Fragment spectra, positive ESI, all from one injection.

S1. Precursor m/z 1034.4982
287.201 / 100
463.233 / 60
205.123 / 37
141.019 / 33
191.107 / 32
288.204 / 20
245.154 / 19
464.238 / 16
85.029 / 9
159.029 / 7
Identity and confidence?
C52H76NO20+; most likely C26H36O10 as [2M+NH4]+. No structure assigned. This ion alone may not settle the call. Observed at 4.6 min.
Fragment ions: m/z 463.233 C25H35O8+ | m/z 287.201 C19H27O2+ | m/z 245.154 C16H21O2+ | m/z 205.123 C13H17O2+ | m/z 191.107 C12H15O2+ | m/z 159.029 C6H7O5+ | m/z 141.019 C6H5O4+ | m/z 85.029 C4H5O2+

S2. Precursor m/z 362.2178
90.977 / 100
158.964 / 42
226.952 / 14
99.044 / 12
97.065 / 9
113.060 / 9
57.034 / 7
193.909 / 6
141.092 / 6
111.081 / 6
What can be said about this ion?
Tentative composition C17H32NO7+. A better scan would help confirm this. Much of the strong signal is not assigned to this ion. Observed at 4.6 min.

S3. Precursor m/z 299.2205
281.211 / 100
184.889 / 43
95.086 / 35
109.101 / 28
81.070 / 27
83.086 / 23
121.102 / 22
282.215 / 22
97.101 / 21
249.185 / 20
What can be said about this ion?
Tentative composition C17H31O4+. Observed at 4.6 min.
Fragment ions: m/z 281.211 C17H29O3+ loss of H2O | m/z 249.185 C16H25O2+ loss of CH6O2 | m/z 121.102 C9H13+ | m/z 109.101 C8H13+ | m/z 97.101 C7H13+ | m/z 95.086 C7H11+ | m/z 83.086 C6H11+ | m/z 81.070 C6H9+

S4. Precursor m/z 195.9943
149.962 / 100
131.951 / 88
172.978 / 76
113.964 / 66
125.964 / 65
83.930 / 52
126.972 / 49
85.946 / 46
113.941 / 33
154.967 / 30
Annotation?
Likely inorganic or metal-containing ion. Observed at 4.6 min.

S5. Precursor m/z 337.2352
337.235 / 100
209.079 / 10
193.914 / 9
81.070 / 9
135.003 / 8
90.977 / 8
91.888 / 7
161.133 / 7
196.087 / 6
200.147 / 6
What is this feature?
Tentative composition C18H34NaO4+. A better scan would help confirm this. Observed at 4.7 min.

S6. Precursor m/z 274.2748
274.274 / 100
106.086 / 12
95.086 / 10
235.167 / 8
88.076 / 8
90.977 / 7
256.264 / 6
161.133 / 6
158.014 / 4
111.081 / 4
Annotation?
C16H36NO2+; most likely C16H35NO2 as [M+H]+. No structure assigned. Observed at 4.7 min.
Ranked candidates: 33% Lauryldiethanolamine, CCCCCCCCCCCCN(CCO)CCO as [M+H]+ | 26% Palmitic acid, CCCCCCCCCCCCCCCC(=O)O as [M+NH4]+ | 41% other
Fragment ions: m/z 274.274 precursor | m/z 256.264 C16H34NO+ loss of H2O | m/z 111.081 C7H11O+ | m/z 106.086 C4H12NO2+ | m/z 95.086 C7H11+ | m/z 88.076 C4H10NO+

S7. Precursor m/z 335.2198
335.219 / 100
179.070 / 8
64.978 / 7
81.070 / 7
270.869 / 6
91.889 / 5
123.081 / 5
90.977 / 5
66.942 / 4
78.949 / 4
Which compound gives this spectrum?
Tentative composition C18H32NaO4+. Observed at 4.7 min.

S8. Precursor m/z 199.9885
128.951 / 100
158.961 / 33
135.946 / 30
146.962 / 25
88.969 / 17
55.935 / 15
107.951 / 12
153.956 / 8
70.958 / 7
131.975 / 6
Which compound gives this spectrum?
Likely inorganic or metal-containing ion. Observed at 4.7 min.

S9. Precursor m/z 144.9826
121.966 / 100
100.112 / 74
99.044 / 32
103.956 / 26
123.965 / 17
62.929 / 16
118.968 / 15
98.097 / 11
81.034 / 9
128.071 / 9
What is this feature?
Likely inorganic or metal-containing ion. A better scan would help confirm this. Observed at 4.7 min.

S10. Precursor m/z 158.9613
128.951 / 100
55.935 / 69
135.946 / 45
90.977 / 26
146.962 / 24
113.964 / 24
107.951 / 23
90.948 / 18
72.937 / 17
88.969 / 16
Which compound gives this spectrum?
Likely inorganic or metal-containing ion. Observed at 4.7 min.

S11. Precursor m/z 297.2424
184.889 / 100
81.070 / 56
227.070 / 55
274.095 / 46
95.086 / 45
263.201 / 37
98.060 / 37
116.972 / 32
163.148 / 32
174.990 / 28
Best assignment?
Composition C18H33O3+; not identified further. Much of the strong signal is not assigned to this ion. Observed at 4.7 min.

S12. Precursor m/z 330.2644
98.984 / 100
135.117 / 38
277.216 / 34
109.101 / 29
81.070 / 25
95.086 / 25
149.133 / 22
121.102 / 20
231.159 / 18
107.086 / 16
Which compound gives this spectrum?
C18H36NO4+; most likely C18H32O4 as [M+NH4]+. No structure assigned. Observed at 4.7 min.
Fragment ions: m/z 277.216 C18H29O2+ loss of 2 H2O + NH3 | m/z 231.159 C12H23O4+ loss of C6H13N | m/z 149.133 C11H17+ | m/z 135.117 C10H15+ | m/z 121.102 C9H13+ | m/z 109.101 C8H13+ | m/z 107.086 C8H11+ | m/z 95.086 C7H11+ | m/z 81.070 C6H9+

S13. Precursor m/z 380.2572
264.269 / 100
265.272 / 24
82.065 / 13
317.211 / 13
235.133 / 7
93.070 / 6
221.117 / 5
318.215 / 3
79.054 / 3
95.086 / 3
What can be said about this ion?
Probably SPBP 18:1;O2, C18H38NO5P, as [M+H]+. Much of the strong signal is not assigned to this ion. Observed at 4.7 min.

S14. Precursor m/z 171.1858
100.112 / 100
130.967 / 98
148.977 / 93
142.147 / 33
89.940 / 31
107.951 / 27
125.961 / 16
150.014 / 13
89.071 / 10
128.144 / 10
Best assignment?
Composition C10H23N2+; not identified further. A better scan would help confirm this. Much of the strong signal is not assigned to this ion. Observed at 4.7 min.

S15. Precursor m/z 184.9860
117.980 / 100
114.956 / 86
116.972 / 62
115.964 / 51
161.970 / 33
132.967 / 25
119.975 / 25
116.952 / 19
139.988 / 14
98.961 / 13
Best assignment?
Likely inorganic or metal-containing ion. Observed at 4.7 min.

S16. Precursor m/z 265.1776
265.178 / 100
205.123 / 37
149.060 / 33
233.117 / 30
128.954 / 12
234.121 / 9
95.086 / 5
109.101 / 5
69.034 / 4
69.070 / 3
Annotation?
Composition C14H26NaO3+; not identified further. This ion alone may not settle the call. Much of the strong signal is not assigned to this ion. Observed at 4.7 min.

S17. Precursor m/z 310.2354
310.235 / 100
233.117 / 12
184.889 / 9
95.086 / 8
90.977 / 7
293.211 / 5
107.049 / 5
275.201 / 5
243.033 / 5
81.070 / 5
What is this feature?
Composition C16H33NNaO3+; not identified further. This ion alone may not settle the call. Observed at 4.8 min.

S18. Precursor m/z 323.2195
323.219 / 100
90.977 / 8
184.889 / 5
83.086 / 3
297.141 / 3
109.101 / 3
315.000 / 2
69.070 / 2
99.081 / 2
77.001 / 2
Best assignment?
Tentative composition C17H32NaO4+. The call may need more than this one scan. Observed at 4.8 min.

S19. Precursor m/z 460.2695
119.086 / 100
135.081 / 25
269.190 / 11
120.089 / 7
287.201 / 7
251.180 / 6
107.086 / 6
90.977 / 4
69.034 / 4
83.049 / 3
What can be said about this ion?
Candidate ion formulas, none certain: C26H38NO6+ 0.71. If C26H38NO6+: fragments: 287.201 C19H27O2+, 269.190 C19H25O+, 251.180 C19H23+, 135.081 C9H11O+, 119.086 C9H11+, 107.086 C8H11+. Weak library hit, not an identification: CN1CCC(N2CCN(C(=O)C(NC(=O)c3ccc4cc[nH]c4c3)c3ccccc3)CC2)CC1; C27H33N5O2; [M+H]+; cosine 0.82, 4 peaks. Observed at 4.8 min.

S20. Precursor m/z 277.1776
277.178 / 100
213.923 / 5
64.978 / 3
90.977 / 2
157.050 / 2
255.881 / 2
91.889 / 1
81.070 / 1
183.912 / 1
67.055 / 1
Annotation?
Composition C15H26NaO3+; not identified further. This ion alone may not settle the call. Observed at 4.8 min.

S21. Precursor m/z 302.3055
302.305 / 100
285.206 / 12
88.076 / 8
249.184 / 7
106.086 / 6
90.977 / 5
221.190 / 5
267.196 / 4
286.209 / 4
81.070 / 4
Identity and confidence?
Tentative composition C18H40NO2+. Observed at 4.8 min.

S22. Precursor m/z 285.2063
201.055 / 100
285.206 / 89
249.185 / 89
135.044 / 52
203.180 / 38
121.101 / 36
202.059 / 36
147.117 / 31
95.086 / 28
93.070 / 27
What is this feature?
Composition C16H29O4+; not identified further. Observed at 4.8 min.
Fragment ions: m/z 285.206 precursor | m/z 249.185 C16H25O2+ loss of 2 H2O | m/z 203.180 C15H23+ loss of CH6O4 | m/z 147.117 C11H15+ | m/z 135.044 C8H7O2+ | m/z 121.101 C9H13+ | m/z 95.086 C7H11+ | m/z 93.070 C7H9+

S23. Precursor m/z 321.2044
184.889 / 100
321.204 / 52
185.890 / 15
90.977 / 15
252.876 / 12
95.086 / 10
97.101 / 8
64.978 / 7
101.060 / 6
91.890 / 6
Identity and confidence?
Composition C17H30NaO4+; not identified further. This ion alone may not settle the call. Much of the strong signal is not assigned to this ion. Observed at 4.8 min.

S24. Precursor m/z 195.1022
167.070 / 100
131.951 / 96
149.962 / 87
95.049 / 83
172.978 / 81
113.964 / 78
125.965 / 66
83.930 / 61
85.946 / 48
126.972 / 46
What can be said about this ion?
C11H15O3+; most likely C11H14O3 as [M+H]+. No structure assigned. Much of the strong signal is not assigned to this ion. Observed at 4.9 min.

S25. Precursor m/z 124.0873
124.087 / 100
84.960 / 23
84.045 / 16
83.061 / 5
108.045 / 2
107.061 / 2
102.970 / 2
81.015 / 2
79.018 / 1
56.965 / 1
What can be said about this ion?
Tentative composition C6H10N3+. The call may need more than this one scan. Observed at 4.9 min.

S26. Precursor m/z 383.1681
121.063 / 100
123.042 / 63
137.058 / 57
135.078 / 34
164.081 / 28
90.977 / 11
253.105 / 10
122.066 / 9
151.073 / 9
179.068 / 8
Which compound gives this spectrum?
Candidate ion formulas, none certain: C17H28NaO8+ 0.60. If right, neutral C17H28O8, [M+Na]+. If C17H28NaO8+: fragment formulas: 253.105 C11H18NaO5+, 179.068 C8H12NaO3+, 151.073 C7H12NaO2+, 137.058 C6H10NaO2+, 135.078 C7H12NaO+, 123.042 C5H8NaO2+, 121.063 C6H10NaO+. Observed at 4.9 min.

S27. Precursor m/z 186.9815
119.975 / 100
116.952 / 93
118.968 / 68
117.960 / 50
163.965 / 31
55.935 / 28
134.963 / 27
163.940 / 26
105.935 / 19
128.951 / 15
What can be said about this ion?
Likely inorganic or metal-containing ion. Observed at 4.9 min.

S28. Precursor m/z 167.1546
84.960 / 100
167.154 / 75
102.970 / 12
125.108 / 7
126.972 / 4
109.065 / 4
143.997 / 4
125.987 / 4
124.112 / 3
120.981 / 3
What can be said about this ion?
Tentative composition C10H19N2+. The call may need more than this one scan. Much of the strong signal is not assigned to this ion. Observed at 4.9 min.

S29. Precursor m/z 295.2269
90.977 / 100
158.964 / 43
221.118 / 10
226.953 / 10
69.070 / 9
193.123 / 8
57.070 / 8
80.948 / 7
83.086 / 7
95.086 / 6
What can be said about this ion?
Composition C18H31O3+; not identified further. A better scan would help confirm this. Much of the strong signal is not assigned to this ion. Observed at 5.0 min.

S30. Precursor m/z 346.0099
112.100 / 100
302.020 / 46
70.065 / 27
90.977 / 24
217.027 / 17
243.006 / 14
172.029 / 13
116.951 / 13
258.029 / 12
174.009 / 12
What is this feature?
Reads as iron adduct ion (FeC10H14N2O8+). Observed at 5.0 min.

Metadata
Sample origin: Homo sapiens
Acquired on: Q Exactive
Study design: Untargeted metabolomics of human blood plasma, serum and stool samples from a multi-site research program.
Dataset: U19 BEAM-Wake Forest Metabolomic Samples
